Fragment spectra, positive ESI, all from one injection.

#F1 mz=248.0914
248.0918:100[precursor] 220.0966:43[C12H14NO3+ loss of CO] 204.1015:9[C12H14NO2+ loss of CO2] 192.1018:26[C11H14NO2+ loss of C2O2] 178.0862:9[C10H12NO2+ loss of C3H2O2] 162.0549:8[C9H8NO2+ loss of C4H6O2] 152.0705:55[C8H10NO2+ loss of C5H4O2] 151.0627:34[C8H9NO2+•] 150.0549:7[C8H8NO2+ loss of C5H6O2] 140.0704:23[C7H10NO2+] 134.0600:22[C8H8NO+] 122.0601:21[C7H8NO+] 113.0600:9[C6H9O2+] 109.0287:12[C6H5O2+] 97.0652:11[C6H9O+] 95.0496:14[C6H7O+] 94.0658:8[C6H8N+] 81.0341:65[C5H5O+] 79.0549:8[C6H7+] 67.0550:20[C5H7+] 55.0187:9[C3H3O+] 53.0394:19[C4H5+]
Interpretation: Ion C13H14NO4+, likely [M+H]+ of C13H13NO4; structure open. Confidence 0.82. Collision energy 27.5.

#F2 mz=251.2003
251.2006:20[precursor] 215.1796:11[C16H23+ loss of 2 H2O] 135.1168:16[C10H15+] 133.1011:15[C10H13+] 123.1168:7[C9H15+] 121.1013:22[C9H13+] 119.0855:7[C9H11+] 111.0807:10[C7H11O+] 109.1014:19[C8H13+] 107.0857:16[C8H11+] 105.0702:9[C8H9+] 98.9845:100 97.0652:9[C6H9O+] 95.0860:46[C7H11+] 93.0703:23[C7H9+] 91.0547:12[C7H7+] 83.0861:12[C6H11+] 81.0705:50[C6H9+] 79.0549:20[C6H7+] 69.0706:11[C5H9+] 67.0550:55[C5H7+] 55.0551:11[C4H7+]
Interpretation: Composition C16H27O2+; not identified further. Confidence 1.00. Collision energy 27.5.

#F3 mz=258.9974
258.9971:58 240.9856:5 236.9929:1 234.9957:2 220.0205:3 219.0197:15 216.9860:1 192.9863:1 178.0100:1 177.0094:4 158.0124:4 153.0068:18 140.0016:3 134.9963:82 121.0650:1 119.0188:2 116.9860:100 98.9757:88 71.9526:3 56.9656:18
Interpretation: Likely inorganic or metal-containing ion. Confidence 0.80. Collision energy 27.5.

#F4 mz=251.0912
251.0913:43[precursor] 233.1531:6 233.0806:31[C13H13O4+ loss of H2O] 205.0855:4[C12H13O3+ loss of CH2O2] 205.0495:13[C11H9O4+ loss of C2H6O] 195.0287:83[C9H7O5+ loss of C4H8] 191.0337:5[C10H7O4+ loss of C3H8O] 177.0527:5 177.0181:80[C9H5O4+ loss of C4H10O] 167.0340:10[C8H7O4+ loss of C5H8O] 149.0232:30[C8H5O3+] 145.1011:4[C11H13+] 121.0286:17[C7H5O2+] 116.9947:5 107.0859:6[C8H11+] 105.0702:5[C8H9+] 98.9846:100 93.0703:4[C7H9+] 93.0340:7[C6H5O+] 91.0547:4[C7H7+] 65.0393:5[C5H5+] 59.0499:7[C3H7O+]
Interpretation: Ion C13H15O5+, likely [M+H]+ of C13H14O5; structure open. Confidence 0.73. Collision energy 27.5.

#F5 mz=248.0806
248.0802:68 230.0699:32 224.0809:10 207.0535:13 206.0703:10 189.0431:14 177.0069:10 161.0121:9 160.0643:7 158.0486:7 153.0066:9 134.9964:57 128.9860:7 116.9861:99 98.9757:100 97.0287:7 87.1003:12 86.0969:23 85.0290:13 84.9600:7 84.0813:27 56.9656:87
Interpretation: Reads as calcium adduct ion (CaC8H18NO5+). Confidence 0.68. Collision energy 27.5.

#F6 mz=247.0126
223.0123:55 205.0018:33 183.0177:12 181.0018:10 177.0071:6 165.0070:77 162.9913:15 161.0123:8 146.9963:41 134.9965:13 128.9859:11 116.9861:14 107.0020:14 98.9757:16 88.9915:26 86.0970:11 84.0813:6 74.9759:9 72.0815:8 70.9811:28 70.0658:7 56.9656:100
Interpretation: Reads as calcium adduct ion (CaC7H11O7+). Confidence 0.78. Collision energy 27.5.

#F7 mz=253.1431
253.1432:100[precursor] 169.1219:6[C10H17O2+ loss of C4H4O2] 151.1117:24[C10H15O+] 133.1012:52[C10H13+] 123.1172:9[C9H15+] 109.1014:47[C8H13+] 109.0648:5[C7H9O+] 107.0858:22[C8H11+] 105.0702:29[C8H9+] 98.9845:59 95.0859:10[C7H11+] 95.0497:7[C6H7O+] 93.0704:14[C7H9+] 91.0547:34[C7H7+] 85.0655:6[C5H9O+] 83.0497:8[C5H7O+] 81.0704:41[C6H9+] 79.0549:21[C6H7+] 69.0706:12[C5H9+] 67.0550:45[C5H7+] 55.0550:9[C4H7+] 55.0187:14[C3H3O+]
Interpretation: Composition C14H21O4+; not identified further. Confidence 0.99. Collision energy 27.5.

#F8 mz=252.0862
207.0848:1 206.0810:54[C11H12NO3+ loss of CH2O2] 192.0652:1 188.0704:17[C11H10NO2+ loss of CH2O2 + H2O] 166.0862:2 146.0599:19[C9H8NO+] 136.0616:5 128.0494:1 120.0809:100[C8H10N+ phenylalanine immonium] 118.0652:9[C8H8N+] 105.0701:1 103.0545:7[C8H7+] 98.9845:8 93.0703:2 91.0548:1 87.0081:3
Interpretation: Likely n-carboxyacetyl-d-phenylalanine, O=C(O)CC(=O)NC(Cc1ccccc1)C(=O)O (C12H13NO5, [M+H]+). Likely class: Carboxylic acids and derivatives. Confidence 0.75. Collision energy 27.5.
Candidates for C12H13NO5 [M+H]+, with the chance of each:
  75% n-carboxyacetyl-d-phenylalanine, O=C(O)CC(=O)NC(Cc1ccccc1)C(=O)O
  25% not listed

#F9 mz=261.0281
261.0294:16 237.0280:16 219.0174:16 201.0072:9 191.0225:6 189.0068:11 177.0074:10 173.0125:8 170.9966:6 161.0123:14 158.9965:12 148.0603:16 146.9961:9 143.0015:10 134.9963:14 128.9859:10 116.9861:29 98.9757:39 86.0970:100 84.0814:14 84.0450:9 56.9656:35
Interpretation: Reads as calcium adduct ion (CaC8H13O7+). Confidence 0.66. Collision energy 27.5.

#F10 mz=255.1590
255.1579:33[precursor] 181.1223:16[C11H17O2+ loss of C3H6O2] 163.1116:11[C11H15O+ loss of C3H8O3] 145.1013:19[C11H13+] 135.1168:100[C10H15+] 121.1014:12[C9H13+] 119.0857:10[C9H11+] 109.1015:9[C8H13+] 107.0859:52[C8H11+] 98.9845:21 97.1016:19[C7H13+] 97.0652:20[C6H9O+] 95.0860:13[C7H11+] 93.0704:84[C7H9+] 91.0547:31[C7H7+] 83.0497:19[C5H7O+] 81.0705:42[C6H9+] 79.0549:68[C6H7+] 69.0706:29[C5H9+] 67.0550:80[C5H7+] 57.0343:56[C3H5O+] 55.0550:28[C4H7+]
Interpretation: Ion C14H23O4+, likely [M+H]+ of C14H22O4; structure open. Confidence 0.72. Collision energy 27.5.

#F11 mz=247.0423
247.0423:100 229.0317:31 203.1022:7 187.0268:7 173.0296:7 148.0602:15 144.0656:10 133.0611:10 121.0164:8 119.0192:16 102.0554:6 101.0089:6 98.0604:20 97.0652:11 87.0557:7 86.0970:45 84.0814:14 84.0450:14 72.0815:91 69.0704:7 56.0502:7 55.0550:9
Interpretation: Mass differences fit H2O to 229.0317. No confident formula. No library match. Collision energy 27.5.

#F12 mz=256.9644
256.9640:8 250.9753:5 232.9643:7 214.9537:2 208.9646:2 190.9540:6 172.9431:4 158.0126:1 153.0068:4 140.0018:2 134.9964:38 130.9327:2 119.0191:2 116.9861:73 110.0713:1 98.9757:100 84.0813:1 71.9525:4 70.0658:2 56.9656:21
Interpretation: Likely inorganic or metal-containing ion. Confidence 0.80. Collision energy 27.5.

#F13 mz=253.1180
253.1182:8[precursor] 235.1079:3 207.1126:14[C11H15N2O2+ loss of CH2O2] 197.1172:2 174.9917:2 166.0863:61[C9H12NO2+ loss of C3H5NO2] 162.0908:3 149.0598:2 131.0491:3 123.0438:2 120.0809:100[C8H10N+] 116.9948:4 105.0699:2 103.0545:4 98.9846:100 95.0859:2 91.0548:2 87.0558:3 81.0704:3 70.0658:2 60.0452:61[C2H6NO+] 57.0706:3
Interpretation: Composition C12H17N2O4+; not identified further. Likely class: Carboxylic acids and derivatives. Confidence 1.00. Collision energy 27.5.

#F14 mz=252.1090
193.0859:6 191.0941:2 179.1177:2 161.0596:5 146.9964:1 136.0617:100[C5H6N5+] 133.0649:4 117.0548:3 116.9860:2 105.0702:4 99.0443:1 98.9846:27 97.0288:2 86.0971:1 85.0290:2 84.0813:4 84.0449:2 73.0291:2 72.0814:1 70.0658:1 69.0341:2 56.9656:3
Interpretation: Tentatively Deoxyadenosine, Nc1ncnc2c1ncn2C1CC(O)C(CO)O1 (C10H13N5O3, [M+H]+). Confidence 0.51. Collision energy 27.5.
Candidates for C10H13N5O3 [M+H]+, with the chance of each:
  51% Deoxyadenosine, Nc1ncnc2c1ncn2C1CC(O)C(CO)O1
  5% 5'-deoxyadenosine, CC1OC(n2cnc3c(N)ncnc32)C(O)C1O
  44% not listed

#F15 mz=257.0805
257.0807:81[precursor] 242.0575:3 239.0700:5[C15H11O3+ loss of H2O] 211.0750:6[C14H11O2+ loss of CH2O2] 165.0696:2 163.0390:2 159.1170:2 147.0440:36[C9H7O2+] 145.1014:2 137.0233:100[C7H5O3+] 131.0859:2 123.0443:3 119.0494:16[C8H7O+] 117.0335:3 105.0700:1 95.0861:1 95.0494:1 91.0548:9[C7H7+] 81.0705:2 81.0340:6[C5H5O+] 68.9979:2 67.0549:2
Interpretation: [M+H]+ of C15H12O4; probably isoliquiritigenin, O=C(C=Cc1ccc(O)cc1)c1ccc(O)cc1O or a near isomer. Likely class: Linear 1,3-diarylpropanoids. Confidence 0.86. Collision energy 27.5.
Candidates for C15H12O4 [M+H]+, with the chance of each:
  42% isoliquiritigenin, O=C(C=Cc1ccc(O)cc1)c1ccc(O)cc1O
  12% Liquiritigenin, O=C1CC(c2ccc(O)cc2)Oc2cc(O)ccc21
  46% not listed

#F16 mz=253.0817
253.0826:15[precursor] 236.0553:3 235.0716:5[C11H11N2O4+ loss of H2O] 220.0836:7 219.0770:4 207.0766:20[C10H11N2O3+ loss of CH2O2] 190.0498:11[C10H8NO3+ loss of CH5NO2] 189.0661:7[C10H9N2O2+ loss of CH2O2 + H2O] 173.0709:5[C10H9N2O+ loss of CH4O4] 164.0341:14[C8H6NO3+ loss of C3H7NO2] 162.0549:58[C9H8NO2+ loss of C2H5NO3] 161.0709:8[C9H9N2O+ loss of C2H4O4] 146.0600:45[C9H8NO+] 134.0600:30[C8H8NO+] 120.0446:3 118.0655:4 116.9947:5 110.0604:4 106.0654:5[C7H8N+] 98.9846:100 74.0243:6[C2H4NO2+] 57.0706:3
Interpretation: Ion C11H13N2O5+, likely [M+H]+ of C11H12N2O5; structure open. Confidence 0.96. Collision energy 27.5.

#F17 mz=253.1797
253.1795:12[precursor] 235.1689:50[C15H23O2+ loss of H2O] 217.1587:8[C15H21O+ loss of 2 H2O] 177.1273:39[C12H17O+ loss of C3H8O2] 165.0908:9[C10H13O2+ loss of C5H12O] 147.1169:6[C11H15+] 135.0802:6[C9H11O+] 133.1012:10[C10H13+] 121.1014:8[C9H13+] 119.0857:11[C9H11+] 111.0807:17[C7H11O+] 109.1014:6[C8H13+] 107.0857:9[C8H11+] 107.0495:14[C7H7O+] 105.0701:9[C8H9+] 98.9846:100 95.0859:7[C7H11+] 93.0704:10[C7H9+] 91.0546:6[C7H7+] 81.0705:21[C6H9+] 79.0549:7[C6H7+] 67.0549:8[C5H7+]
Interpretation: Ion C15H25O3+, likely [M+H]+ of C15H24O3; structure open. Confidence 0.75. Collision energy 27.5.

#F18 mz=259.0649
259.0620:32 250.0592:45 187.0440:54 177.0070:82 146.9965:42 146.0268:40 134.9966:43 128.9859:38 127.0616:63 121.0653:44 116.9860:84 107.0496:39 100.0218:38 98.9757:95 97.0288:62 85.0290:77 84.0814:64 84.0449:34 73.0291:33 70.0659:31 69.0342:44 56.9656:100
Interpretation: Small ions: 121.0653 C8H9O+, 107.0496 C7H7O+, 97.0288 C5H5O2+. No confident formula. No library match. Collision energy 27.5.

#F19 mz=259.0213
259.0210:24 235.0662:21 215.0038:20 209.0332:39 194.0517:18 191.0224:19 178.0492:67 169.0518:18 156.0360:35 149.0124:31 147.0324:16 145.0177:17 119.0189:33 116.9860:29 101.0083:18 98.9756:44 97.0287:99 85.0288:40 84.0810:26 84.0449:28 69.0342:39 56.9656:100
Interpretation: Small ions: 97.0287 C5H5O2+, 85.0288 C4H5O2+, 84.0449 C4H6NO+. Often a marker: 84.0449 (glutamate or glutamine fragment); isomers are possible. No confident formula. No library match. Collision energy 27.5.

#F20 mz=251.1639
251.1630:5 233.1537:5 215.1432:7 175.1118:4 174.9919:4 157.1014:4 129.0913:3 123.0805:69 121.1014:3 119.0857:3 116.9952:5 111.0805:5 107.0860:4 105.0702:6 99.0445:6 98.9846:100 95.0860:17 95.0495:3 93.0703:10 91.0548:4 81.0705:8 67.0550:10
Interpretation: Composition C15H23O3+; not identified further. Much of the strong signal is not assigned to this ion. Collision energy 27.5.

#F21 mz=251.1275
251.1275:18[precursor] 233.1169:100[C14H17O3+ loss of H2O] 218.0936:6 215.1066:6[C14H15O2+ loss of 2 H2O] 205.1221:6[C13H17O2+ loss of CH2O2] 203.0701:10[C12H11O3+ loss of C2H8O] 191.1063:6[C12H15O2+ loss of C2H4O2] 191.0700:14[C11H11O3+ loss of C3H8O] 179.0701:7[C10H11O3+ loss of C4H8O] 177.0910:4 163.0753:20[C10H11O2+ loss of C4H8O2] 153.0544:3 145.1013:4 135.0805:3 133.0647:4 107.0857:4[C8H11+] 105.0703:6[C8H9+] 98.9846:38 91.0546:4 81.0704:4 79.0548:3 67.0549:3
Interpretation: Ion C14H19O4+, likely [M+H]+ of C14H18O4; structure open. Confidence 0.88. Collision energy 27.5.

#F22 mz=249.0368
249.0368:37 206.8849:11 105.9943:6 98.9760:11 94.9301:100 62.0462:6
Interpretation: Likely inorganic or metal-containing ion. Confidence 0.80. Collision energy 27.5.

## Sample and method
Organism listed for the study: Cyperus rotundus
Mass spectrometer: Q Exactive
Title: Reference metabolome of Cyperus rotundus, several tissues, redundant spectra removed
